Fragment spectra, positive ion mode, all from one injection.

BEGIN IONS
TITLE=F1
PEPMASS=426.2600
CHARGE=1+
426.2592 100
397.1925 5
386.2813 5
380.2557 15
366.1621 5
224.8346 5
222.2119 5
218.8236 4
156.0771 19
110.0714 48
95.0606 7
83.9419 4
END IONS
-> Ion C21H36N3O6+, likely [M+H]+ of C21H35N3O6; structure open. Likely class: Carboxylic acids and derivatives. Estimated probability 0.86. Observed at 181 s.
Assigned peaks: m/z 95.0606 C5H7N2+; m/z 110.0714 C5H8N3+; m/z 156.0771 C6H10N3O2+; m/z 380.2557 C20H34N3O4+; m/z 426.2592 precursor

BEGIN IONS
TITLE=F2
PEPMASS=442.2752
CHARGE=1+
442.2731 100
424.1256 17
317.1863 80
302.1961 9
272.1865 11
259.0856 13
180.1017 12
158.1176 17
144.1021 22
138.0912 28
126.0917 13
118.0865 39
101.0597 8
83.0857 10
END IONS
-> By mass alone: 158.1176 C8H16NO2+, 144.1021 C7H14NO2+, 138.0912 C8H12NO+, 126.0917 C7H12NO+, 118.0865 C5H12NO2+, 101.0597 C5H9O2+, 83.0857 C6H11+. No formula scored well. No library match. Observed at 214 s.

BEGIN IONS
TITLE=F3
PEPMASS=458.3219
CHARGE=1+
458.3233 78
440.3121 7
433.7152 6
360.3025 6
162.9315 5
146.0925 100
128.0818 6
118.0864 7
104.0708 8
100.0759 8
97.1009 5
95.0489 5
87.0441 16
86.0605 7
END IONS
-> Tentative formulas, best first: C23H44N3O6+ (score 0.80, explains 79%). If right, neutral C23H43N3O6, [M+H]+. Assuming C23H44N3O6+: peaks explained: 440.3121 C23H42N3O5+, 146.0925 C5H12N3O2+, 128.0818 C5H10N3O+, 118.0864 C5H12NO2+, 104.0708 C4H10NO2+, 100.0759 C5H10NO+, 97.1009 C7H13+, 95.0489 C6H7O+, 87.0441 C4H7O2+, 86.0605 C4H8NO+. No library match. Observed at 234 s.

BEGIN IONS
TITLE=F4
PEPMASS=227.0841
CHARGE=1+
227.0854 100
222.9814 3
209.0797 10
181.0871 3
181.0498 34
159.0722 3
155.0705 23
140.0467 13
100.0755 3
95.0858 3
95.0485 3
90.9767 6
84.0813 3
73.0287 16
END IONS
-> By mass alone: 100.0755 C5H10NO+, 95.0858 C7H11+, 73.0287 C3H5O2+. No formula scored well. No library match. Observed at 139 s.

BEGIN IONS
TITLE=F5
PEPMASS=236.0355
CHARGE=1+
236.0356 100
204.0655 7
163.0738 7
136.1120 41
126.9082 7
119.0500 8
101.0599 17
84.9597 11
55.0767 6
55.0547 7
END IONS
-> Ion formula C9H11NNaO3S+; adduct and structure open. Another ion of the same compound would help confirm this. Observed at 149 s.

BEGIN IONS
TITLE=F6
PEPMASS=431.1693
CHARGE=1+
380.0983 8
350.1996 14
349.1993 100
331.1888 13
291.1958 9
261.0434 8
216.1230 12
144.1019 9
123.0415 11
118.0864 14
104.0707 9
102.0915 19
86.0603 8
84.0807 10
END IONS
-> By mass alone: 144.1019 C7H14NO2+, 118.0864 C5H12NO2+, 104.0707 C4H10NO2+, 102.0915 C5H12NO+, 86.0603 C4H8NO+, 84.0807 C5H10N+. No formula scored well. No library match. Observed at 189 s.

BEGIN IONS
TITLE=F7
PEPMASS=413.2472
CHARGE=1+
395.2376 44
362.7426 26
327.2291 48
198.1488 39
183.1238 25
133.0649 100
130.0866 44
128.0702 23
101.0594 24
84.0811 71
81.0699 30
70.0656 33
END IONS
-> Losses from the precursor: H2O to 395.2376. By mass alone: 130.0866 C6H12NO2+, 128.0702 C6H10NO2+, 101.0594 C5H9O2+, 84.0811 C5H10N+, 81.0699 C6H9+, 70.0656 C4H8N+. No formula scored well. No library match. Observed at 201 s.

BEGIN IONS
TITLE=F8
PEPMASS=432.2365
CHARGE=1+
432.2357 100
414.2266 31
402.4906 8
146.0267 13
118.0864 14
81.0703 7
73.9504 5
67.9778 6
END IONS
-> Losses from the precursor: H2O to 414.2266. By mass alone: 118.0864 C5H12NO2+, 81.0703 C6H9+. No formula scored well. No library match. Observed at 261 s.

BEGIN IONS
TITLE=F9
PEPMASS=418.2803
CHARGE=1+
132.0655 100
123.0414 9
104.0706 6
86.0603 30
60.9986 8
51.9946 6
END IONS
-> Tentative formulas, best first: C21H40NO7+ (score 0.59, explains 78%). Assuming C21H40NO7+: fragment formulas: 132.0655 C5H10NO3+, 104.0706 C4H10NO2+, 86.0603 C4H8NO+. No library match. Observed at 236 s.

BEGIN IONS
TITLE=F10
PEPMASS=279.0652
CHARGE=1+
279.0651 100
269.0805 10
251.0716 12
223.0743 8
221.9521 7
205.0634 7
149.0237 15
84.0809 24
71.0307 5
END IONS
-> Losses from the precursor: CO to 251.0716. By mass alone: 84.0809 C5H10N+. No formula scored well. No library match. Observed at 134 s.

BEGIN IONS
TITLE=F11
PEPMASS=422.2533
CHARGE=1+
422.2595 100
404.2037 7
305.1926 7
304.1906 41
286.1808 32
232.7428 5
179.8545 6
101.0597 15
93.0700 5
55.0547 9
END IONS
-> Tentative formulas, best first: C23H36NO6+ (score 0.62, explains 68%). Assuming C23H36NO6+: peaks explained: 304.1906 C18H26NO3+, 286.1808 C18H24NO2+, 101.0597 C5H9O2+, 93.0700 C7H9+, 55.0547 C4H7+. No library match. Observed at 208 s.

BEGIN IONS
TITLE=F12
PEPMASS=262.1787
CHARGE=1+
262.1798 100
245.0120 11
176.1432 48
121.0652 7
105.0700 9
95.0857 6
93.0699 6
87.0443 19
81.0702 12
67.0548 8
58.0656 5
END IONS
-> By mass alone: 121.0652 C8H9O+, 105.0700 C8H9+, 95.0857 C7H11+, 93.0699 C7H9+, 87.0443 C4H7O2+, 81.0702 C6H9+, 58.0656 C3H8N+. No formula scored well. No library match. Observed at 203 s.

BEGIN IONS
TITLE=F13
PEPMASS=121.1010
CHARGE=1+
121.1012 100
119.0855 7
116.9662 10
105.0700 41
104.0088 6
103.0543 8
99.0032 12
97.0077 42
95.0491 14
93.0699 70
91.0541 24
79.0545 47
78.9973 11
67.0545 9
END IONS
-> Ion C9H13+, likely [M+H-H2O]+ of C9H14O; structure open. This scan alone may not settle the call. Estimated probability 0.70. Observed at 210 s.
Structure candidates for C9H14O [M+H-H2O]+, most likely first: 5% cyclonona-2,6-dien-1-ol, OC1C=CCCC=CCC1; 3% nona-3,5,7-trien-2-ol, CC=CC=CC=CC(C)O; 92% other
Assigned peaks: m/z 67.0545 C5H7+; m/z 79.0545 C6H7+; m/z 91.0541 C7H7+; m/z 93.0699 C7H9+; m/z 105.0700 C8H9+; m/z 121.1012 precursor

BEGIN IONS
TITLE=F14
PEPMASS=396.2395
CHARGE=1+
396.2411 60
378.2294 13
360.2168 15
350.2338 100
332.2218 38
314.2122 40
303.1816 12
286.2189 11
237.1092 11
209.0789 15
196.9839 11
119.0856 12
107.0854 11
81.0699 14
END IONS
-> Losses from the precursor: H2O to 378.2294, CH2O2 to 350.2338. By mass alone: 119.0856 C9H11+, 107.0854 C8H11+, 81.0699 C6H9+. No formula scored well. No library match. Observed at 250 s.

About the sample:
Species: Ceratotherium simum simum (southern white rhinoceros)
Instrument: Q Exactive
Preparation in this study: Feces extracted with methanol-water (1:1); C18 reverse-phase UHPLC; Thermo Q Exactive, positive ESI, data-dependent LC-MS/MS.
Sample: material: feces; extract: methanol-water (1:1); method: C18 reverse phase, positive ESI, Q Exactive; setting: zoo; health: healthy; sex: female; latitude and longitude as deposited: 32.88 N, 117.23 W
Title: SD Zoo - Rhino fecal samples 2019
